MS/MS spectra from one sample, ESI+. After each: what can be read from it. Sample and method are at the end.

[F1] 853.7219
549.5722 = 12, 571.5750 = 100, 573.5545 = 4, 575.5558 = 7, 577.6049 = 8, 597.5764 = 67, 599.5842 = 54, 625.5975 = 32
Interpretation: Composition C53H98NaO6+; not identified further. A better scan would help confirm this. Elutes at 4233 s.

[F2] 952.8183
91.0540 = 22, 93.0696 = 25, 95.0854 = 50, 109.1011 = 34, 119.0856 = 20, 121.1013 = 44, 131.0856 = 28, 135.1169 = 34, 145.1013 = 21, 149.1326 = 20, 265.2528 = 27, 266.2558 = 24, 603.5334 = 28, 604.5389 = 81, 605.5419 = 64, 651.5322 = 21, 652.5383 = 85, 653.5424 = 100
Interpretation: Composition C61H108NO6+; not identified further. Likely class: Glycerolipids. What was isolated is the M+2 isotope of that ion. Elutes at 4235 s.

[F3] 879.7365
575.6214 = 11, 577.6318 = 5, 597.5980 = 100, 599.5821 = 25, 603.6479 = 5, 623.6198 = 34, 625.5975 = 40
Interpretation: Composition C55H100NaO6+; not identified further. A better scan would help confirm this. Elutes at 4236 s.

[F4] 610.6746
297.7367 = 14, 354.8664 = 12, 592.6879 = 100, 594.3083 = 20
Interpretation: Likely inorganic or metal-containing ion. Elutes at 4238 s.

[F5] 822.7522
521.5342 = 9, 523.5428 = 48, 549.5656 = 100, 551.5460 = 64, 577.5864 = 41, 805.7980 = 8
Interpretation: Tentative composition C51H100NO6+. A better scan would help confirm this. Elutes at 4240 s.

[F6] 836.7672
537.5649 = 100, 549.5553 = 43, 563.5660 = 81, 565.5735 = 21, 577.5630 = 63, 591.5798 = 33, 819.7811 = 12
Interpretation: Tentative composition C52H102NO6+. A better scan would help confirm this. Elutes at 4240 s.

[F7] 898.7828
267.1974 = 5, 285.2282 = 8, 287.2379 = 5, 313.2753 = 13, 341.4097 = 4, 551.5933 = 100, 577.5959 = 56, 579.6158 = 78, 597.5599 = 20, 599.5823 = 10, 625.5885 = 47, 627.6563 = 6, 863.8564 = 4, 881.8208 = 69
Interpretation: Tentative composition C57H104NO6+. Elutes at 4243 s.

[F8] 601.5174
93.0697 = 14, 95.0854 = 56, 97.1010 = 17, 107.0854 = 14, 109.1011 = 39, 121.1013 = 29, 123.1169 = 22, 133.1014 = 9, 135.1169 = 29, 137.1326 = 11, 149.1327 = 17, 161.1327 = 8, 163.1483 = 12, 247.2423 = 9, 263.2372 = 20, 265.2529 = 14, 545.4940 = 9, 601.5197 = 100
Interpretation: Tentative composition C39H69O4+. Elutes at 4244 s.
Annotated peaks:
  m/z 93.0697 C7H9+
  m/z 95.0854 C7H11+
  m/z 97.1010 C7H13+
  m/z 107.0854 C8H11+
  m/z 109.1011 C8H13+
  m/z 121.1013 C9H13+
  m/z 123.1169 C9H15+
  m/z 133.1014 C10H13+
  m/z 135.1169 C10H15+
  m/z 137.1326 C10H17+
  m/z 149.1327 C11H17+
  m/z 161.1327 C12H17+
  m/z 163.1483 C12H19+
  m/z 247.2423 C18H31+
  m/z 263.2372 C18H31O+
  m/z 265.2529 C18H33O+
  m/z 545.4940 C36H65O3+ loss of C3H4O
  m/z 601.5197 C39H69O4+ (precursor)

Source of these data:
Source: Homo sapiens
Mass spectrometer: LTQ Orbitrap Velos
Preparation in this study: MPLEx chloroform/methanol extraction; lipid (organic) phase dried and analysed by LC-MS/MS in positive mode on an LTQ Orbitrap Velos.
Time: 12 hours
Method: lipidomics, positive mode
Treatment: MERS-CoV delta4b mutant infection
Material: Calu-3 2B4 cells
Dataset: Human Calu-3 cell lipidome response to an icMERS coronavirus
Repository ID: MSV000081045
